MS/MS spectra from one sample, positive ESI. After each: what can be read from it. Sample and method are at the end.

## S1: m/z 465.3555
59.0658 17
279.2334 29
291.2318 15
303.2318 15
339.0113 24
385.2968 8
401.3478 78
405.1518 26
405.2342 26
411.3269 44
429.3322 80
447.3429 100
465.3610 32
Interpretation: Best ion formula, uncertain: C28H49O5+. A better scan would help confirm this. Elutes at 1.0 min.

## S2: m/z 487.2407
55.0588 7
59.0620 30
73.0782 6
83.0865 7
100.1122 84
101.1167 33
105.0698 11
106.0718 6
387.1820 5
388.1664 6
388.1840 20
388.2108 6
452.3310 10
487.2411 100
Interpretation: Fragments with one fitting formula: 105.0698 C8H9+, 100.1122 C6H14N+, 83.0865 C6H11+. Elutes at 0.6 min.

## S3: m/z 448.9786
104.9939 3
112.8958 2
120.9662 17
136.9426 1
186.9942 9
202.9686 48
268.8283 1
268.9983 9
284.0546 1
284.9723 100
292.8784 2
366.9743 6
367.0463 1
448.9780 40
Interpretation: Reads as inorganic or metal-containing ion. Elutes at 0.4 min.

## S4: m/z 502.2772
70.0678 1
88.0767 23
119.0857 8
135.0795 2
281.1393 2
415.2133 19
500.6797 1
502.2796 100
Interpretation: Fragments with one fitting formula: 119.0857 C9H11+, 88.0767 C4H10NO+. Tentative formulas, best first: C28H40NO7+ (88% of fragment height). Elutes at 0.6 min.

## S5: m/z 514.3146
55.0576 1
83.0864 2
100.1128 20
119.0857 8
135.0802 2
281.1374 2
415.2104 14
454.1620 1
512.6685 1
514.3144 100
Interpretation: Fragments with one fitting formula: 119.0857 C9H11+, 100.1128 C6H14N+, 83.0864 C6H11+. Tentative formulas, best first: C30H44NO6+ (86% of fragment height). Elutes at 0.6 min.

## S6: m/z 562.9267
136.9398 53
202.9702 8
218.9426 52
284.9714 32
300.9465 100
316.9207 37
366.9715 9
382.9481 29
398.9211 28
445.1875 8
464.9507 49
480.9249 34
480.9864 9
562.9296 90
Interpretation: Reads as inorganic or metal-containing ion. Elutes at 0.4 min.

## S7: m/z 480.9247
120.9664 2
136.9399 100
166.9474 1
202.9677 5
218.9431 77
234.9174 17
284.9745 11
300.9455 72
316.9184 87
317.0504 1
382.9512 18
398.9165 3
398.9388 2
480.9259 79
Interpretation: Reads as inorganic or metal-containing ion. Elutes at 0.4 min.

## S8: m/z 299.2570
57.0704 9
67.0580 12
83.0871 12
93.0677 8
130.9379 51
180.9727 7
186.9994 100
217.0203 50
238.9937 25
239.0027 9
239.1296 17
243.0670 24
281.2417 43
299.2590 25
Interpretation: Best ion formula, uncertain: C18H35O3+. Much of the strong signal is not assigned to this ion. Elutes at 1.0 min.

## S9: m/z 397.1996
101.0247 4
107.0862 12 C8H11+
119.0855 46 C9H11+
129.0540 4 C6H9O3+
133.0645 16 C9H9O+
135.0803 33 C9H11O+
145.1001 4
149.0968 4 C10H13O+
157.1003 4 C12H13+
171.1171 4 C13H15+
199.1114 6 C14H15O+
207.1020 27 C12H15O3+
263.1276 50 C15H19O4+
397.1996 100 C24H29O5+ precursor
Interpretation: Best ion formula, uncertain: C24H29O5+. Elutes at 1.2 min.
Possible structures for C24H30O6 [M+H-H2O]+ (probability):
Dimethyldibenzylidene sorbitol, Cc1ccc(C2OC3COC(c4ccc(C)c(C)c4)OC3C(C(O)CO)O2)cc1C, p=10%
Cc1cc(C)cc(C2OC3COC(c4cc(C)cc(C)c4)OC3C(C(O)CO)O2)c1, p=3%
other, p=87%

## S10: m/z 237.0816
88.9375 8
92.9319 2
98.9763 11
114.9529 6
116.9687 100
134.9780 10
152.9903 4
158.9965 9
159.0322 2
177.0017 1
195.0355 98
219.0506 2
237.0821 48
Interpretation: Probably not a sample metabolite as such: calcium adduct ion, CaC8H21O3S+. Elutes at 1.2 min.

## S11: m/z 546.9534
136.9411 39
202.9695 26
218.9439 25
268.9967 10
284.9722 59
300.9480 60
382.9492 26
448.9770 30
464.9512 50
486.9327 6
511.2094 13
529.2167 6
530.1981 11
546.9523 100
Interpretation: Reads as inorganic or metal-containing ion. Elutes at 0.4 min.

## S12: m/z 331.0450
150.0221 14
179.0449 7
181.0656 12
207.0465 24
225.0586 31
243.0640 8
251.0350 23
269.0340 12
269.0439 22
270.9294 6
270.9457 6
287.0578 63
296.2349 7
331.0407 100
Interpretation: Precursor loses CO2 to 287.0578. Tentative formulas, best first: C12H10F3N4O2S+ (82% of fragment height). Elutes at 0.5 min.

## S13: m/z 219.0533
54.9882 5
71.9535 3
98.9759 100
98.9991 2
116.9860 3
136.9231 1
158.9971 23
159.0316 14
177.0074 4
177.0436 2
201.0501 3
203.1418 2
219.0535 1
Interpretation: Reads as metal adduct ion. Elutes at 0.1 min.

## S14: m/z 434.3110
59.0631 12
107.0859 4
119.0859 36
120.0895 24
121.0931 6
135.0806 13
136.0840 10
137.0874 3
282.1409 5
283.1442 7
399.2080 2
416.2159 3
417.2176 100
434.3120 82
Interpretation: Best ion formula, uncertain: C23H40N5O3+. Another ion of the same compound would help confirm this. Elutes at 0.6 min.

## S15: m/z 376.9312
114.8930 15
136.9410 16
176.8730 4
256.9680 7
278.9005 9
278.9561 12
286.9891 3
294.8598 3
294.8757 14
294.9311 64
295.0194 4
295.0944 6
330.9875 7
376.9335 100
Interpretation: Reads as inorganic or metal-containing ion. Elutes at 0.4 min.

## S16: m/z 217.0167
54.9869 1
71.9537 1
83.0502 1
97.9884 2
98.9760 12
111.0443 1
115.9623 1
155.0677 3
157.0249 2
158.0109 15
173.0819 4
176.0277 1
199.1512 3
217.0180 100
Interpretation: Probably not a sample metabolite as such: iron adduct ion, FeC10H11NO+. Elutes at 1.2 min.

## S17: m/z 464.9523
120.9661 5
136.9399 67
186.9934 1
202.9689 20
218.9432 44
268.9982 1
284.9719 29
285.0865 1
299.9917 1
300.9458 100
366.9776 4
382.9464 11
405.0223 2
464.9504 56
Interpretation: Reads as inorganic or metal-containing ion. Elutes at 0.4 min.

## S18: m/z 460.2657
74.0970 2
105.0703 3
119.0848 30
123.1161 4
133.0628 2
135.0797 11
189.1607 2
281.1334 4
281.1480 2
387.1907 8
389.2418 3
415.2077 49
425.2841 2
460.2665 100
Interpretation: Precursor loses C2H7N to 415.2077. Fragments with one fitting formula: 105.0703 C8H9+. Elutes at 0.6 min.

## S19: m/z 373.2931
59.0626 4
69.0733 3
95.0876 4
97.1032 6
151.1061 3
175.1499 5
245.2275 8 C18H29+
263.2373 23 C18H31O+
271.9431 5
281.2489 31 C18H33O2+ (loss of C3H8O3)
299.2514 3
312.8963 4
355.2859 100 C21H39O4+ (loss of H2O)
356.1060 21
Interpretation: Tentatively the lipid MG 18:1;O (C21H40O5, [M+H]+). A better scan would help confirm this. Elutes at 1.2 min.

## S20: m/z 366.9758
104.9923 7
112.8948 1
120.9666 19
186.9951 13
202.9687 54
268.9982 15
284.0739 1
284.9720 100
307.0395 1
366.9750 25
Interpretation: Reads as inorganic or metal-containing ion. Elutes at 0.4 min.

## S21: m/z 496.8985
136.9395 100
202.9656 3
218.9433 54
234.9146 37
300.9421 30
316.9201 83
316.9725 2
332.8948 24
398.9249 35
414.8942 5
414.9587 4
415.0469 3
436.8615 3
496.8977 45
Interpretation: Reads as inorganic or metal-containing ion. Elutes at 0.4 min.

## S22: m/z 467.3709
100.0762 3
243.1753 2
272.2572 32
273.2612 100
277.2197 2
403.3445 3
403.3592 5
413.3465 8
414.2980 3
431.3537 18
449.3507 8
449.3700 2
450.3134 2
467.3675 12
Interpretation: Best ion formula, uncertain: C28H51O5+. A better scan would help confirm this. Elutes at 1.0 min.

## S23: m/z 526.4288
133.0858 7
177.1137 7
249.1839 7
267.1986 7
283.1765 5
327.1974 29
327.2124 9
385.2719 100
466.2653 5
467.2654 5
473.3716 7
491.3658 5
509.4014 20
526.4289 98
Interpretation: Best ion formula, uncertain: C27H60NO8+. Elutes at 1.2 min.

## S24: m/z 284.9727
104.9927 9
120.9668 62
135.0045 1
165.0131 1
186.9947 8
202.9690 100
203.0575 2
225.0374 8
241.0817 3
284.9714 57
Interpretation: Reads as inorganic or metal-containing ion. Elutes at 0.4 min.

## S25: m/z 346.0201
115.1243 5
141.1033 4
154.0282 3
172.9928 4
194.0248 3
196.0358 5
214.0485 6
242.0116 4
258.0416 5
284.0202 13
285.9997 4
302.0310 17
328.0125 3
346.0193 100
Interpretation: Reads as metal adduct ion. Elutes at 0.4 min.

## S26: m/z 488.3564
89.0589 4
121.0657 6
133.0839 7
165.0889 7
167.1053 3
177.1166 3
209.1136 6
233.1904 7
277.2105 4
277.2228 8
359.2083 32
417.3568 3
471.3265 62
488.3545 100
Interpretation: The ion is C26H50NO7+. A better scan would help confirm this. Elutes at 1.2 min.

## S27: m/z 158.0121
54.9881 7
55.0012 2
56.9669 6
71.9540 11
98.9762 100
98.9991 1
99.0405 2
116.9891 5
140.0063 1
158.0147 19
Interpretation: Reads as inorganic or metal-containing ion. Elutes at 1.1 min.

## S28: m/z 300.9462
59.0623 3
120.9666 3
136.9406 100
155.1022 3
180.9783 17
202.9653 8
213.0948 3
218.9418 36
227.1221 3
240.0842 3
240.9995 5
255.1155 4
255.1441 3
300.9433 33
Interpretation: Reads as inorganic or metal-containing ion. Elutes at 0.5 min.

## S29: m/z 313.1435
91.0551 77 C7H7+
145.0958 4
149.0232 100 C8H5O3+
205.0839 22
215.1471 11
239.0698 6 C15H11O3+ (loss of C4H10O)
296.1833 6
313.1407 28 C19H21O4+ precursor
Interpretation: Likely Benzyl butyl phthalate, CCCCOC(=O)c1ccccc1C(=O)OCc1ccccc1 or a close isomer (C19H20O4, [M+H]+). Elutes at 1.1 min.
Possible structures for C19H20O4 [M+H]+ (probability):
Benzyl butyl phthalate, CCCCOC(=O)c1ccccc1C(=O)OCc1ccccc1, p=46%
other, p=54%

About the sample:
Species: Homo sapiens
Sample: clinical group: healthy control; material: fasted plasma; method: positive mode QTOF
Title: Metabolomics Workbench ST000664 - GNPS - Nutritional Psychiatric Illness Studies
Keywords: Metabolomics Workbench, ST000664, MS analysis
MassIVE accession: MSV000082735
